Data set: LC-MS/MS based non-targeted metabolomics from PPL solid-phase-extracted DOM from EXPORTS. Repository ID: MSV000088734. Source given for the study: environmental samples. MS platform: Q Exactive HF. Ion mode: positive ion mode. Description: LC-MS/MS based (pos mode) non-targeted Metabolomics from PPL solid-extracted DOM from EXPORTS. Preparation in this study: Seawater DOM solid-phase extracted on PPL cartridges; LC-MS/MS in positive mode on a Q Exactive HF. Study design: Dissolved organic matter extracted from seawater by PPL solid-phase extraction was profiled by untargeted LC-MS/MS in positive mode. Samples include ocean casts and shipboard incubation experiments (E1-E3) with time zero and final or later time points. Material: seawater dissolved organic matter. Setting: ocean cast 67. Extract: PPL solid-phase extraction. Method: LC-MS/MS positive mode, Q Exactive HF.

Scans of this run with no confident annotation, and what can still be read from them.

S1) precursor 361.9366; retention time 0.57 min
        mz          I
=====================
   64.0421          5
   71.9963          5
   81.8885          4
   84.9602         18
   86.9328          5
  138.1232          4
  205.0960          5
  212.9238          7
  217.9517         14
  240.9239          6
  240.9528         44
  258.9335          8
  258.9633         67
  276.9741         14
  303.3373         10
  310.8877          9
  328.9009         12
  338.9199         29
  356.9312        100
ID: Reads as inorganic or metal-containing ion.

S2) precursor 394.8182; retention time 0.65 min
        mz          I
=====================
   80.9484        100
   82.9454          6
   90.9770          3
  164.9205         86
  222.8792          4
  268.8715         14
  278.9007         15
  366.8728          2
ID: Reads as inorganic or metal-containing ion.

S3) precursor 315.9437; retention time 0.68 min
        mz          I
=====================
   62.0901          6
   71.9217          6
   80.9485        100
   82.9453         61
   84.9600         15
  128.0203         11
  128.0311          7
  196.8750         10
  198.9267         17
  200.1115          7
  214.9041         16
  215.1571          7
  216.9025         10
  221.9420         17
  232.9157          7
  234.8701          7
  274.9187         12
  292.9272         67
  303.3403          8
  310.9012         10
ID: Reads as inorganic or metal-containing ion.

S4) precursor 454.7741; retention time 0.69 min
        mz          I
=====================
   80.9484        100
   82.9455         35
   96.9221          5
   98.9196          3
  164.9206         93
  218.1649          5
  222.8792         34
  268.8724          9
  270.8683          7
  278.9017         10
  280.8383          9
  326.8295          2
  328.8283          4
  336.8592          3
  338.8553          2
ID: Reads as inorganic or metal-containing ion.

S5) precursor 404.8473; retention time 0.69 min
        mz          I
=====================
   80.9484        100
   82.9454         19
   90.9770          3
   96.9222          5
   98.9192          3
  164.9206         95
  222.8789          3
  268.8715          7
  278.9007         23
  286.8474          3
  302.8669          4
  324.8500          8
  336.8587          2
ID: Reads as inorganic or metal-containing ion.

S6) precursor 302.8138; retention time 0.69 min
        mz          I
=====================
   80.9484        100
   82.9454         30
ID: Reads as inorganic or metal-containing ion.

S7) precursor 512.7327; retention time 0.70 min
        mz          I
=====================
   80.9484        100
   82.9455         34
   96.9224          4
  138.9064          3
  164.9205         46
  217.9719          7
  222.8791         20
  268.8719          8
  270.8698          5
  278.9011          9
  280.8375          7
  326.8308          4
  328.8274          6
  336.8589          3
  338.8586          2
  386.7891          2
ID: Reads as inorganic or metal-containing ion.

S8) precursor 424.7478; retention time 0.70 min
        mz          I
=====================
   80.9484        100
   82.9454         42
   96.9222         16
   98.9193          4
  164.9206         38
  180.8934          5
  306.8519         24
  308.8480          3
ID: Reads as inorganic or metal-containing ion.

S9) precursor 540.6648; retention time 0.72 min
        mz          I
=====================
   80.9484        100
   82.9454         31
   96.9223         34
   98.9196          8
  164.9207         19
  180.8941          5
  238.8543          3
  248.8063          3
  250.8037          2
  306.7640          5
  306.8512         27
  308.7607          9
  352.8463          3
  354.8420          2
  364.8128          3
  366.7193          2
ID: Reads as inorganic or metal-containing ion.

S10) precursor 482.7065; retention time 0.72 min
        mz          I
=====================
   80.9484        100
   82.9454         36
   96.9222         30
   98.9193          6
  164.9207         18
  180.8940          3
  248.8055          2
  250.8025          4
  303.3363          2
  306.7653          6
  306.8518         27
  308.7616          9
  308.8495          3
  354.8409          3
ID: Reads as inorganic or metal-containing ion.

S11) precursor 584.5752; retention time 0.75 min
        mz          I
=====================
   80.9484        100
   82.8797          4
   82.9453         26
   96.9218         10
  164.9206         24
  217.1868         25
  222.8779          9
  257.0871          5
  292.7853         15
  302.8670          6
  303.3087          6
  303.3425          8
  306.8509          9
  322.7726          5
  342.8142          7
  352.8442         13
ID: Reads as inorganic or metal-containing ion.

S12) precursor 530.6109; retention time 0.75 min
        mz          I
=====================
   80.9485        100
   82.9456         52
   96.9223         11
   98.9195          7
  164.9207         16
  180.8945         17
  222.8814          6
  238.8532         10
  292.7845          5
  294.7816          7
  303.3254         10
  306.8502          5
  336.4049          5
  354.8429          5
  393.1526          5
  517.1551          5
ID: Reads as inorganic or metal-containing ion.

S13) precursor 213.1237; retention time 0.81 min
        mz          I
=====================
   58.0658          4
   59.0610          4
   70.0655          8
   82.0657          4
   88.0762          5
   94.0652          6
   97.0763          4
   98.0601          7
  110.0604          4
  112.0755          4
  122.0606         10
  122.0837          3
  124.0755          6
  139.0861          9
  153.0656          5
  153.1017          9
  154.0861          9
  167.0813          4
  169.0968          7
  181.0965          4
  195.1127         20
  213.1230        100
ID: Ion formula probably C10H17N2O3+.
Annotated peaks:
58.0658: C3H8N+
59.0610: C2H7N2+
70.0655: C4H8N+
82.0657: C5H8N+
88.0762: C4H10NO+
94.0652: C6H8N+
97.0763: C5H9N2+
98.0601: C5H8NO+
110.0604: C6H8NO+
112.0755: C6H10NO+
122.0606: C7H8NO+ (C3H9NO2 lost)
122.0837: C7H10N2+•
124.0755: C7H10NO+ (C3H7NO2 lost)
139.0861: C7H11N2O+ (C3H6O2 lost)
153.0656: C7H9N2O2+ (C3H8O lost)
153.1017: C8H13N2O+ (C2H4O2 lost)
154.0861: C8H12NO2+ (C2H5NO lost)
167.0813: C8H11N2O2+ (C2H6O lost)
169.0968: C8H13N2O2+ (C2H4O lost)
195.1127: C10H15N2O2+ (H2O lost)
213.1230: precursor

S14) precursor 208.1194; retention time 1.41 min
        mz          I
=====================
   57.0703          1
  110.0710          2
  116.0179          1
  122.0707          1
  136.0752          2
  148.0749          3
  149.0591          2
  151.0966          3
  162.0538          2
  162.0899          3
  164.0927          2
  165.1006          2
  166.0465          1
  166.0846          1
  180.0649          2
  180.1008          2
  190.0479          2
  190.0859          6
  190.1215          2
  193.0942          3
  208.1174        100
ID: By mass alone: 164.0927 C6H14NO4+, 57.0703 C4H9+. Formula: undetermined. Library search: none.

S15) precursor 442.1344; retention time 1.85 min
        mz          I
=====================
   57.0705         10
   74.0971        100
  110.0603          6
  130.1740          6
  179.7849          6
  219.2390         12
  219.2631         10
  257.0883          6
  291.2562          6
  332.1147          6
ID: Candidate ion formulas, none certain: C19H24NO11+ 0.71. If C19H24NO11+: fragment formulas: 332.1147 C17H18NO6+, 257.0883 C8H17O9+, 57.0705 C4H9+. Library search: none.

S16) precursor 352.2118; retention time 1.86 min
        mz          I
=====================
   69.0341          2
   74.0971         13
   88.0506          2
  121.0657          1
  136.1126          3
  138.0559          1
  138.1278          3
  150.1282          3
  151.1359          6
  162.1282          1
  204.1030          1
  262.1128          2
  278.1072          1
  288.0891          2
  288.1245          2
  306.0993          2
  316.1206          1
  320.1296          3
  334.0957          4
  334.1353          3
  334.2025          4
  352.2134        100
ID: [M+H]+ of C19H29NO5; best candidate, uncertain: dipivefrin, CNCC(O)c1ccc(OC(=O)C(C)(C)C)c(OC(=O)C(C)(C)C)c1.
Annotated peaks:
69.0341: C4H5O+
74.0971: C4H12N+
121.0657: C8H9O+
136.1126: C9H14N+
138.0559: C7H8NO2+
138.1278: C9H16N+
150.1282: C10H16N+
162.1282: C11H16N+
204.1030: C12H14NO2+
334.2025: C19H28NO4+ (H2O lost)
352.2134: precursor
Ranked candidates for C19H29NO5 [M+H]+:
dipivefrin, CNCC(O)c1ccc(OC(=O)C(C)(C)C)c(OC(=O)C(C)(C)C)c1, p=0.57
other, p=0.43

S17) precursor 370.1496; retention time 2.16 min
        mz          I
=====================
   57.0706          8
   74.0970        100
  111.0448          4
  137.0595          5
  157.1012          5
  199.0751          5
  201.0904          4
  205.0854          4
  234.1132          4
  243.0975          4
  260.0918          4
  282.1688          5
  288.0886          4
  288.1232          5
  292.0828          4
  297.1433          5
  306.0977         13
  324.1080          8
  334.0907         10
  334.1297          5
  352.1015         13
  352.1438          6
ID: Candidate ion formulas, none certain: C17H24NO8+ 0.60. If C17H24NO8+: fragment formulas: 334.1297 C17H20NO6+, 324.1080 C15H18NO7+, 306.0977 C15H16NO6+, 292.0828 C14H14NO6+, 288.1232 C16H18NO4+, 260.0918 C14H14NO4+, 234.1132 C13H16NO3+, 199.0751 C13H11O2+, 157.1012 C12H13+, 137.0595 C8H9O2+, 57.0706 C4H9+. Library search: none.

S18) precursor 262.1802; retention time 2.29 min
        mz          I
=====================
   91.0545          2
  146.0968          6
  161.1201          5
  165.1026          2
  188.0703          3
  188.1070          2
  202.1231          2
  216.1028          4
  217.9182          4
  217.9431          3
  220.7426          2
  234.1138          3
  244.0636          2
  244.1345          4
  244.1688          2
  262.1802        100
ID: Likely formula C16H23NO2 ([M+H]+, ion C16H24NO2+).

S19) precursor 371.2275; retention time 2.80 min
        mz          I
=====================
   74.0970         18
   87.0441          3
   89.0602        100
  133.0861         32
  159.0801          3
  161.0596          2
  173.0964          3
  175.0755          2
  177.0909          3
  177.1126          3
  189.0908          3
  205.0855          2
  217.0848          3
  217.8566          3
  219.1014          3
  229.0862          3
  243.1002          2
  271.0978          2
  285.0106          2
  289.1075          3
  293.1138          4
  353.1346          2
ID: [M+H]+ of C16H34O9, probably Octaethylene glycol, OCCOCCOCCOCCOCCOCCOCCOCCO.
Annotated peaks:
89.0602: C4H9O2+
133.0861: C6H13O3+
Ranked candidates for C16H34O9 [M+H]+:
Octaethylene glycol, OCCOCCOCCOCCOCCOCCOCCOCCO, p=0.72
other, p=0.28

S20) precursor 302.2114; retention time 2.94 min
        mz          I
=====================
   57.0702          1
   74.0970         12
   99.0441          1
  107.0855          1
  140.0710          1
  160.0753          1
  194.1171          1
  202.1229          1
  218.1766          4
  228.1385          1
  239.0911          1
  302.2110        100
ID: Ion formula probably C19H28NO2+.
Annotated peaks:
57.0702: C4H9+
74.0970: C4H12N+
99.0441: C5H7O2+
107.0855: C8H11+
140.0710: C7H10NO2+
160.0753: C10H10NO+
202.1229: C13H16NO+
228.1385: C15H18NO+ (C4H10O lost)
302.2110: precursor

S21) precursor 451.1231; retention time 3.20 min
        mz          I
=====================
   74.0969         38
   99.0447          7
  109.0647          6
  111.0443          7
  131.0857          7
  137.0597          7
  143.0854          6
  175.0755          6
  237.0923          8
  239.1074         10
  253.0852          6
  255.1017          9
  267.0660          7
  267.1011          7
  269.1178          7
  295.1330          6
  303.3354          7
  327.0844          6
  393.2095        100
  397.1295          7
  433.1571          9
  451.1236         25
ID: By mass alone: 131.0857 C10H11+, 111.0443 C6H7O2+, 109.0647 C7H9O+, 99.0447 C5H7O2+, 74.0969 C4H12N+. Formula: undetermined. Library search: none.

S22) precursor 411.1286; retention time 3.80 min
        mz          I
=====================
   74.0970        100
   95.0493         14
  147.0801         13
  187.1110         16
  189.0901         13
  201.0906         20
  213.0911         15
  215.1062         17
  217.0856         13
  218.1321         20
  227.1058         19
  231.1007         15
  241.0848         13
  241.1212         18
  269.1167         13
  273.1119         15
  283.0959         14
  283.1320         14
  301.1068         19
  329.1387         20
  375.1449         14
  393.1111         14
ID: By mass alone: 95.0493 C6H7O+, 74.0970 C4H12N+. Formula: undetermined. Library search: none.
